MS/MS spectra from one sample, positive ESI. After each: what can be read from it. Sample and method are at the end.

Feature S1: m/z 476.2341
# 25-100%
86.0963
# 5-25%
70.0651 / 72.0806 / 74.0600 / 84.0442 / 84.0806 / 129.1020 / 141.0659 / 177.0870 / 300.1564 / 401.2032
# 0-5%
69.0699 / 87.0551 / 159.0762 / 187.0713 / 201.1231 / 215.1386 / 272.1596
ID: C19H34N5O9+; most likely C19H33N5O9 as [M+H]+. No structure assigned. tR 173 s.
Peak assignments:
- 69.0699: C5H9+
- 70.0651: C4H8N+
- 72.0806: C4H10N+
- 74.0600: C3H8NO+
- 84.0442: C4H6NO+
- 84.0806: C5H10N+
- 86.0963: C5H12N+
- 87.0551: C3H7N2O+
- 129.1020: C6H13N2O+
- 141.0659: C6H9N2O2+
- 159.0762: C6H11N2O3+
- 177.0870: C6H13N2O4+
- 187.0713: C7H11N2O4+
- 401.2032: C17H29N4O7+ (loss of C2H5NO2)

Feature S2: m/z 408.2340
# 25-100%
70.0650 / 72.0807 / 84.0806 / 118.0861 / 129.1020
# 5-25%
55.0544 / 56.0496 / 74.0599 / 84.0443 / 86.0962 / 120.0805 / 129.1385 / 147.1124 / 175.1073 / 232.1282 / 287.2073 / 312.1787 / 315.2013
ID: Fragments with one fitting formula: 147.1124 C6H15N2O2+, 129.1385 C7H17N2+, 129.1020 C6H13N2O+, 120.0805 C8H10N+, 118.0861 C5H12NO2+, 86.0962 C5H12N+, 84.0806 C5H10N+, 84.0443 C4H6NO+, 74.0599 C3H8NO+, 72.0807 C4H10N+, 70.0650 C4H8N+, 56.0496 C3H6N+, 55.0544 C4H7+. Ranked ion formulas (unconfirmed): C17H34N3O8+ (score 0.10, explains 89%). tR 183 s.

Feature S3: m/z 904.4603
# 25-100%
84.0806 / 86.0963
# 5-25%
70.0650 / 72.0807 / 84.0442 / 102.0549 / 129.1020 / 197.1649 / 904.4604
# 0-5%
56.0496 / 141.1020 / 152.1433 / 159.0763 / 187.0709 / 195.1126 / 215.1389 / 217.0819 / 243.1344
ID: Fragments with one fitting formula: 129.1020 C6H13N2O+, 102.0549 C4H8NO2+, 86.0963 C5H12N+, 84.0806 C5H10N+, 84.0442 C4H6NO+, 72.0807 C4H10N+, 70.0650 C4H8N+. tR 202 s.

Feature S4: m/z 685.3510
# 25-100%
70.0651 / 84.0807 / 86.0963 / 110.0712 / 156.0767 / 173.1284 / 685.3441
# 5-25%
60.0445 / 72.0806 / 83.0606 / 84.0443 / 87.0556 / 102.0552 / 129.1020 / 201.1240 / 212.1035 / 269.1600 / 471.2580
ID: Fragments with one fitting formula: 173.1284 C8H17N2O2+, 156.0767 C6H10N3O2+, 129.1020 C6H13N2O+, 110.0712 C5H8N3+, 102.0552 C4H8NO2+, 87.0556 C3H7N2O+, 86.0963 C5H12N+, 84.0807 C5H10N+, 84.0443 C4H6NO+, 83.0606 C4H7N2+, 72.0806 C4H10N+, 70.0651 C4H8N+, 60.0445 C2H6NO+. Ranked ion formulas (unconfirmed): C29H49N8O11+ (score 0.17, explains 96%). tR 205 s.

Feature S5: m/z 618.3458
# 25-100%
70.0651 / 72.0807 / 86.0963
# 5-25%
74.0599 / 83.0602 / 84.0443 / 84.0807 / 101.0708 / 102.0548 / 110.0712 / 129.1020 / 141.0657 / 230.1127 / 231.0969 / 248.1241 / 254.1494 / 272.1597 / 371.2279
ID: Tentative composition C26H48N7O10+. tR 218 s.
Candidates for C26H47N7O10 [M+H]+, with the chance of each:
- CC(C)CC(NC(=O)C(NC(=O)CN)C(C)O)C(=O)NC(C(=O)NC(CCC(N)=O)C(=O)NC(C(=O)O)C(C)O)C(C)C (in silico) 12%
- none of these 88%
Peak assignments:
- 70.0651: C4H8N+
- 72.0807: C4H10N+
- 74.0599: C3H8NO+
- 83.0602: C4H7N2+
- 84.0443: C4H6NO+
- 84.0807: C5H10N+
- 86.0963: C5H12N+
- 101.0708: C4H9N2O+
- 102.0548: C4H8NO2+
- 110.0712: C5H8N3+
- 129.1020: C6H13N2O+
- 141.0657: C6H9N2O2+
- 230.1127: C9H16N3O4+
- 231.0969: C9H15N2O5+
- 254.1494: C12H20N3O3+
- 272.1597: C12H22N3O4+

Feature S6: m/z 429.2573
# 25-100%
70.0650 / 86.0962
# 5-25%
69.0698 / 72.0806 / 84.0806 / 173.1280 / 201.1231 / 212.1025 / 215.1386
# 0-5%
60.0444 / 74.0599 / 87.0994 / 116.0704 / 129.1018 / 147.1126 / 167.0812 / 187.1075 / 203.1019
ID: Fragments with one fitting formula: 173.1280 C8H17N2O2+, 86.0962 C5H12N+, 84.0806 C5H10N+, 72.0806 C4H10N+, 70.0650 C4H8N+, 69.0698 C5H9+. tR 220 s.

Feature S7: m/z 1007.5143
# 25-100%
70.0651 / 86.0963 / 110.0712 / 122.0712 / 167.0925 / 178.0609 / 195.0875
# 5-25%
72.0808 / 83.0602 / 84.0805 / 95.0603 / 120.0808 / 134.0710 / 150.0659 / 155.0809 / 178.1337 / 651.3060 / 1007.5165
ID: Fragments with one fitting formula: 167.0925 C7H11N4O+, 155.0809 C7H11N2O2+, 134.0710 C7H8N3+, 122.0712 C6H8N3+, 120.0808 C8H10N+, 110.0712 C5H8N3+, 95.0603 C5H7N2+, 86.0963 C5H12N+, 84.0805 C5H10N+, 83.0602 C4H7N2+, 72.0808 C4H10N+, 70.0651 C4H8N+. tR 252 s.

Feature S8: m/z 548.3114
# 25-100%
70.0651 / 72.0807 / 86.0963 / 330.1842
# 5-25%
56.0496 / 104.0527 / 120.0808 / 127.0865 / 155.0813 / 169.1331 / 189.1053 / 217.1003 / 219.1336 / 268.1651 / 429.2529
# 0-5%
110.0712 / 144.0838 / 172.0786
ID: Tentative composition C24H46N5O7S+. Another ion of the same compound would help confirm this. tR 257 s.
Peak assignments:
- 56.0496: C3H6N+
- 70.0651: C4H8N+
- 72.0807: C4H10N+
- 86.0963: C5H12N+
- 104.0527: C4H10NS+
- 110.0712: C5H8N3+
- 120.0808: C8H10N+
- 127.0865: C6H11N2O+
- 144.0838: C7H14NS+
- 155.0813: C7H11N2O2+
- 169.1331: C9H17N2O+
- 172.0786: C8H14NOS+
- 189.1053: C8H17N2OS+
- 219.1336: C9H19N2O4+
- 268.1651: C13H22N3O3+
- 330.1842: C15H28N3O3S+
- 429.2529: C20H37N4O4S+

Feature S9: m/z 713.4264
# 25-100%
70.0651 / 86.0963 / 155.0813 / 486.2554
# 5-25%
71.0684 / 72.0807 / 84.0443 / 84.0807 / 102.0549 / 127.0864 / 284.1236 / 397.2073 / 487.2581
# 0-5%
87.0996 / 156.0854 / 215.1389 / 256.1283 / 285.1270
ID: C33H58N7O10+; most likely C33H57N7O10 as [M+H]+. No structure assigned. The selected precursor is its M+1 isotope peak. tR 258 s.

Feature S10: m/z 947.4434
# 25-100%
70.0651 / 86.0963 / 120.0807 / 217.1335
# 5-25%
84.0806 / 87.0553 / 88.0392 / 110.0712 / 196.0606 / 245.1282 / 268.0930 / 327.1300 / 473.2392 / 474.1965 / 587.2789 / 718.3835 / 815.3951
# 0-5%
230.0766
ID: C42H63N10O15+; most likely C42H62N10O15 as [M+H]+. No structure assigned. tR 265 s.
Peak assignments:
- 70.0651: C4H8N+
- 84.0806: C5H10N+
- 86.0963: C5H12N+
- 87.0553: C3H7N2O+
- 88.0392: C3H6NO2+
- 110.0712: C5H8N3+
- 120.0807: C8H10N+
- 217.1335: C13H17N2O+
- 230.0766: C8H12N3O5+
- 245.1282: C14H17N2O2+

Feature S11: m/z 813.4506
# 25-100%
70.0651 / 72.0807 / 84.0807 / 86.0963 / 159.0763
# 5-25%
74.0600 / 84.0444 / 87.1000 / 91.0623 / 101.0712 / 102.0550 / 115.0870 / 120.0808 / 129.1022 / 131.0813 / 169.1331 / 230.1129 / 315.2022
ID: Tentative composition C40H61N8O10+. Another ion of the same compound would help confirm this. tR 273 s.
Peak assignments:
- 70.0651: C4H8N+
- 72.0807: C4H10N+
- 74.0600: C3H8NO+
- 84.0444: C4H6NO+
- 84.0807: C5H10N+
- 86.0963: C5H12N+
- 101.0712: C4H9N2O+
- 102.0550: C4H8NO2+
- 115.0870: C5H11N2O+
- 120.0808: C8H10N+
- 129.1022: C6H13N2O+
- 131.0813: C5H11N2O2+
- 159.0763: C6H11N2O3+
- 169.1331: C9H17N2O+
- 230.1129: C9H16N3O4+
- 315.2022: C14H27N4O4+

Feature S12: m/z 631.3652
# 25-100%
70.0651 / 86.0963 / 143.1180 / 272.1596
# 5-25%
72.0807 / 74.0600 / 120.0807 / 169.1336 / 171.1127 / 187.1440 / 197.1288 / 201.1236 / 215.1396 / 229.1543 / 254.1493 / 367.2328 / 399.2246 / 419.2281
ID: Tentative composition C28H51N6O10+. tR 274 s.
Peak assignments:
- 70.0651: C4H8N+
- 72.0807: C4H10N+
- 74.0600: C3H8NO+
- 86.0963: C5H12N+
- 120.0807: C8H10N+
- 143.1180: C7H15N2O+
- 169.1336: C9H17N2O+
- 171.1127: C8H15N2O2+
- 187.1440: C9H19N2O2+
- 197.1288: C10H17N2O2+
- 201.1236: C9H17N2O3+
- 215.1396: C10H19N2O3+
- 229.1543: C11H21N2O3+
- 254.1493: C12H20N3O3+
- 272.1596: C12H22N3O4+
- 419.2281: C20H35O9+

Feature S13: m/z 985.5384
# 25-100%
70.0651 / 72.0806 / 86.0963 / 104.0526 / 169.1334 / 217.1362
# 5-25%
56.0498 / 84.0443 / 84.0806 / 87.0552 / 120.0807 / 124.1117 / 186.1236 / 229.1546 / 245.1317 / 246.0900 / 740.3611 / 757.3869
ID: Fragments with one fitting formula: 169.1334 C9H17N2O+, 124.1117 C8H14N+, 120.0807 C8H10N+, 87.0552 C3H7N2O+, 86.0963 C5H12N+, 84.0806 C5H10N+, 84.0443 C4H6NO+, 72.0806 C4H10N+, 70.0651 C4H8N+, 56.0498 C3H6N+. tR 277 s.

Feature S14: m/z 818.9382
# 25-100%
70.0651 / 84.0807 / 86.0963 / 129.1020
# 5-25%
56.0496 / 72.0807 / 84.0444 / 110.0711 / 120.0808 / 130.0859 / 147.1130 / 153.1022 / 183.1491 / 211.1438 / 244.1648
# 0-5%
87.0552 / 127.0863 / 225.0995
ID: Fragments with one fitting formula: 153.1022 C8H13N2O+, 147.1130 C6H15N2O2+, 130.0859 C6H12NO2+, 129.1020 C6H13N2O+, 120.0808 C8H10N+, 110.0711 C5H8N3+, 86.0963 C5H12N+, 84.0807 C5H10N+, 84.0444 C4H6NO+, 72.0807 C4H10N+, 70.0651 C4H8N+, 56.0496 C3H6N+. tR 277 s.

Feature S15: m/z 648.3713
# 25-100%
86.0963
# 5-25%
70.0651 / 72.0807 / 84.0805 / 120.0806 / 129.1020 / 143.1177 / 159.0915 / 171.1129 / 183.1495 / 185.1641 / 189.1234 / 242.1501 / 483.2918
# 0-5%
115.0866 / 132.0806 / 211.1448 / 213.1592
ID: Fragments with one fitting formula: 171.1129 C8H15N2O2+, 159.0915 C10H11N2+, 143.1177 C7H15N2O+, 129.1020 C6H13N2O+, 120.0806 C8H10N+, 86.0963 C5H12N+, 84.0805 C5H10N+, 72.0807 C4H10N+, 70.0651 C4H8N+. tR 281 s.

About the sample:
Organism or sample type: Mus musculus
Mass spectrometer: Q Exactive
Preparation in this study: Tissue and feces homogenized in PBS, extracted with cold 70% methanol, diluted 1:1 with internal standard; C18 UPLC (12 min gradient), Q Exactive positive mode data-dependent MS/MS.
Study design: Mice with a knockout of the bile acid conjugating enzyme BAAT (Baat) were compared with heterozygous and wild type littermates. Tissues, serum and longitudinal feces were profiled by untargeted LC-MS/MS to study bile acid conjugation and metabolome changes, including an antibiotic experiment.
Material: duodenum
Extract: 70% methanol
Genotype: wild type
Dataset: BAAT knockout mouse metabolome
Keywords: Mouse, bile acid, BAAT
